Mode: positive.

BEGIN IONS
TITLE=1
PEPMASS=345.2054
107.0842 22 C8H11+
131.0844 23 C10H11+
133.1024 11
135.1169 8 C10H15+
137.1325 10 C10H17+
145.0648 8 C10H9O+
145.0992 9 C11H13+
147.1145 8
149.0238 11
149.0923 8
149.1313 27 C11H17+
159.0794 23 C11H11O+
163.0756 11
167.0316 23
173.0936 11
173.1306 40 C13H17+
191.0694 11 C11H11O3+
197.1328 10
201.0939 11
201.1258 100 C14H17O+
202.1292 10
209.0802 17 C11H13O4+
243.1343 14
261.1458 13 C16H21O3+ (loss of C5H8O)
267.1385 12
285.1468 18 C18H21O3+ (loss of C3H8O)
309.1864 15
327.1926 27 C21H27O3+ (loss of H2O)
END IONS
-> Likely formula C21H28O4 ([M+H]+, ion C21H29O4+). (p = 0.79). Retention time: 7.0 min.

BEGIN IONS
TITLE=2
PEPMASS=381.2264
145.0654 14
151.0742 19 C9H11O2+
155.0339 16 C7H7O4+
155.0696 15 C8H11O3+
163.0740 22 C10H11O2+
171.0285 14 C7H7O5+
173.1335 14
175.0751 14 C11H11O2+
191.0684 15 C11H11O3+
201.1269 34 C14H17O+
203.0678 17 C12H11O3+
205.0817 20
209.0792 17 C11H13O4+
219.1357 17 C14H19O2+
221.0807 48 C12H13O4+
227.0907 77 C11H15O5+
231.1361 17 C15H19O2+
239.0880 100
243.1358 31
249.1435 32
259.1309 33
261.1473 21 C16H21O3+
275.1270 20
277.1431 30 C16H21O4+
289.1422 31
295.1565 16
327.1931 39 C21H27O3+ (loss of 3 H2O)
345.2054 62 C21H29O4+ (loss of 2 H2O)
END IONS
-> Likely formula C21H32O6 ([M+H]+, ion C21H33O6+). (p = 0.95). Retention time: 5.4 min.

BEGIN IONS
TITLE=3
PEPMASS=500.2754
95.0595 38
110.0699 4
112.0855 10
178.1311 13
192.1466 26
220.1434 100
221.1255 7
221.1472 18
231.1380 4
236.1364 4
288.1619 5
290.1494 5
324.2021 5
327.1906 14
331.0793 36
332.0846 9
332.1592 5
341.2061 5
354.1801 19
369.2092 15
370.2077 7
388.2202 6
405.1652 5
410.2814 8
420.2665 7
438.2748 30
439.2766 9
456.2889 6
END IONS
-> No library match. No formula scored well. By mass alone: 112.0855 C5H10N3+, 95.0595 C5H7N2+. Retention time: 5.1 min.

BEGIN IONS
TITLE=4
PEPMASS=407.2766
164.9807 5
347.2538 24 C22H35O3+ (loss of C2H4O2)
348.2569 8
407.2763 100 C24H39O5+ precursor
END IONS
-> Tentatively Ardisianone, CCCCCCCCCCCCCC(CC1=CC(=O)C=C(OC)C1=O)OC(C)=O or a related isomer (C24H38O5, [M+H]+). (p = 0.66). Retention time: 8.1 min.
Chance of each structure for C24H38O5 [M+H]+: Ardisianone, CCCCCCCCCCCCCC(CC1=CC(=O)C=C(OC)C1=O)OC(C)=O 66%; other 34%

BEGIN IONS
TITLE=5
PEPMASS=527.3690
150.0907 15 C9H12NO+
167.1171 5 C9H15N2O+
175.1466 19 C13H19+
198.1127 5
259.2069 5
330.2785 15 C22H36NO+
332.2931 12 C22H38NO+
333.2935 4
347.3062 7
359.3044 6 C23H39N2O+
425.3158 100 C27H41N2O2+
426.3183 39
427.3316 51 C27H43N2O2+
428.3306 13
437.3167 10 C21H45N2O7+ (loss of C7H6)
438.3189 5
455.3257 15 C28H43N2O3+ (loss of H8O4)
456.3337 7
457.3398 12
473.3377 7
475.3501 8
491.3511 7
492.3465 5
493.3607 9
509.3592 13
510.3622 6
511.3724 10
527.3641 5 C28H51N2O7+ precursor
END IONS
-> Likely formula C28H50N2O7 ([M+H]+, ion C28H51N2O7+). A better scan would help confirm this. (p = 0.79). Retention time: 5.5 min.

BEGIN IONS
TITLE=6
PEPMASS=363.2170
107.0853 10 C8H11+
126.0902 15
131.0832 19
145.0620 11
145.1007 14 C11H13+
149.0231 10 C8H5O3+
149.0566 13
149.1322 16 C11H17+
159.0796 17 C11H11O+
163.0737 11 C10H11O2+
167.0313 16
173.1319 46 C13H17+
201.1260 100 C14H17O+
202.1279 15
209.0803 28 C11H13O4+
225.1273 16
243.1365 19 C16H19O2+
253.1223 15
261.1461 17 C16H21O3+
267.1377 10 C18H19O2+ (loss of C3H12O3)
271.1310 19
281.1898 14 C20H25O+ (loss of CH6O4)
285.1467 20 C18H21O3+ (loss of C3H10O2)
299.2007 13 C20H27O2+ (loss of CH2O2 + H2O)
309.1836 37 C21H25O2+ (loss of 3 H2O)
311.1247 14
327.1948 77 C21H27O3+ (loss of 2 H2O)
328.1992 18
END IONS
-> Likely formula C21H30O5 ([M+H]+, ion C21H31O5+). (p = 0.88). Retention time: 6.5 min.
Chance of each structure for C21H30O5 [M+H]+: C=C(C)C1CC2(O)C(CC3C(=O)C(C(=O)CC(C)C)=C(O)C32O)C1(C)C 10%; other 90%

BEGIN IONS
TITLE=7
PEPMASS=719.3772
302.1108 11
303.1156 4
351.1527 11 C20H24NaO4+
352.1653 3
353.1716 10
354.1800 3
369.1661 23
370.1670 5
371.1822 100
372.1862 22
373.1873 5
END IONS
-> Ion formula probably C40H56NaO10+. (p = 0.88). Retention time: 6.8 min.

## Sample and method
Source given for the study: food metagenome
Mass spectrometer: maXis
Extract: ethanol-water
Material: beverage
Method: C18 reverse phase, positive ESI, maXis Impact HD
Title: GFOP - Food - Plate1-26;28
